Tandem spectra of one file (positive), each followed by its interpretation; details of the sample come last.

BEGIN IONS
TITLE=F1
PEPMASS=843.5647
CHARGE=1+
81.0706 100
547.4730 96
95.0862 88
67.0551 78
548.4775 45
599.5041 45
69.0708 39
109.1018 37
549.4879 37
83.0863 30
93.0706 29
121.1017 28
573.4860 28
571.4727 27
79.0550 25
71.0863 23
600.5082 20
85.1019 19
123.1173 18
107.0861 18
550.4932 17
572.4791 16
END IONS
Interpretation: Tentative composition C48H80N2O8P+. Another ion of the same compound would help confirm this. Confidence 0.50. Eluted at 15.9 min.
Peak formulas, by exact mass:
  m/z 67.0551 C5H7+
  m/z 69.0708 C5H9+
  m/z 71.0863 C5H11+
  m/z 79.0550 C6H7+
  m/z 81.0706 C6H9+
  m/z 83.0863 C6H11+
  m/z 85.1019 C6H13+
  m/z 93.0706 C7H9+
  m/z 95.0862 C7H11+
  m/z 107.0861 C8H11+
  m/z 109.1018 C8H13+
  m/z 121.1017 C9H13+
  m/z 123.1173 C9H15+

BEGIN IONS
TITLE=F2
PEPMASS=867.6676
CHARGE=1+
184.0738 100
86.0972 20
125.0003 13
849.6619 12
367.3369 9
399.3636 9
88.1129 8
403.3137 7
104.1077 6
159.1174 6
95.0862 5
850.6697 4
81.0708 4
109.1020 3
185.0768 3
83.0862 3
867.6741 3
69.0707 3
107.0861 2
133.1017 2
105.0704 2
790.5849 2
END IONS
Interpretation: Neutral losses: H2O to 849.6619. By mass alone: 159.1174 C12H15+, 104.1077 C5H14NO+, 88.1129 C5H14N+, 86.0972 C5H12N+. Eluted at 16.1 min.

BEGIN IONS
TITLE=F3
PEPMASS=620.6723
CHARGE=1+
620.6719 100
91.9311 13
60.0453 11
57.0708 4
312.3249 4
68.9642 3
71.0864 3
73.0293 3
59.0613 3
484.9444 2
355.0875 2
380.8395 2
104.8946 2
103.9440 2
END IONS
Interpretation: By mass alone: 73.0293 C3H5O2+, 71.0864 C5H11+, 60.0453 C2H6NO+, 59.0613 C2H7N2+, 57.0708 C4H9+. Eluted at 16.8 min.

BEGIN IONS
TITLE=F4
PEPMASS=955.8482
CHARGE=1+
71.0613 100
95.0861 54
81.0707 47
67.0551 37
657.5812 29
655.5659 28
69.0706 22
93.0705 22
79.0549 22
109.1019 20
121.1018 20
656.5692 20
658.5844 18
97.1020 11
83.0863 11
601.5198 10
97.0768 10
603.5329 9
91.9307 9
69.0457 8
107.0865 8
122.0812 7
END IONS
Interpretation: Tentative composition C60H111N2O6+. Another ion of the same compound would help confirm this. Confidence 0.62. Eluted at 16.8 min.
Peak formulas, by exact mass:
  m/z 67.0551 C5H7+
  m/z 69.0457 C3H5N2+
  m/z 69.0706 C5H9+
  m/z 71.0613 C3H7N2+
  m/z 79.0549 C6H7+
  m/z 81.0707 C6H9+
  m/z 83.0863 C6H11+
  m/z 93.0705 C7H9+
  m/z 95.0861 C7H11+
  m/z 97.0768 C5H9N2+
  m/z 97.1020 C7H13+
  m/z 107.0865 C8H11+
  m/z 109.1019 C8H13+
  m/z 121.1018 C9H13+
  m/z 122.0812 C4H12NO3+
  m/z 603.5329 C34H71N2O6+
  m/z 656.5692 C42H74NO4+
  m/z 658.5844 C42H76NO4+

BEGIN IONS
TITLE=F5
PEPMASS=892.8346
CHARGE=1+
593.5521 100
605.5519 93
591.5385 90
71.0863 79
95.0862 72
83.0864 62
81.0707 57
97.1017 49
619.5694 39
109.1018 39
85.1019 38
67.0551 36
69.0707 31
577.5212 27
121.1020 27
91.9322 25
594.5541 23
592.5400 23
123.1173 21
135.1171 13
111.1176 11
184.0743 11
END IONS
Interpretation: The ion is C56H110NO6+. This scan alone may not settle the call. Confidence 0.97. Eluted at 17.3 min.
Peak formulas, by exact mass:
  m/z 67.0551 C5H7+
  m/z 69.0707 C5H9+
  m/z 71.0863 C5H11+
  m/z 81.0707 C6H9+
  m/z 83.0864 C6H11+
  m/z 85.1019 C6H13+
  m/z 95.0862 C7H11+
  m/z 97.1017 C7H13+
  m/z 109.1018 C8H13+
  m/z 111.1176 C8H15+
  m/z 121.1020 C9H13+
  m/z 123.1173 C9H15+
  m/z 135.1171 C10H15+
  m/z 577.5212 C37H69O4+
  m/z 591.5385 C38H71O4+
  m/z 593.5521 C38H73O4+
  m/z 605.5519 C39H73O4+
  m/z 619.5694 C40H75O4+

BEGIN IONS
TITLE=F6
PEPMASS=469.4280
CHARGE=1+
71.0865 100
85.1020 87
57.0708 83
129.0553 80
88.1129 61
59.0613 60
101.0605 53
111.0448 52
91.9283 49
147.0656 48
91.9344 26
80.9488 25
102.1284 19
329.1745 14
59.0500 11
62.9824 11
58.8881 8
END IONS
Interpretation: By mass alone: 102.1284 C6H16N+, 88.1129 C5H14N+, 85.1020 C6H13+, 71.0865 C5H11+, 59.0613 C2H7N2+, 59.0500 C3H7O+, 57.0708 C4H9+. Eluted at 17.9 min.

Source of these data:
Organism: Homo sapiens
Acquired on: Q-Exactive
Preparation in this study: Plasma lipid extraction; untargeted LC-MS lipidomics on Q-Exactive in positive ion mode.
Clinical group: early-stage lung cancer
Material: plasma
Method: positive mode LC-MS, Q-Exactive
Study: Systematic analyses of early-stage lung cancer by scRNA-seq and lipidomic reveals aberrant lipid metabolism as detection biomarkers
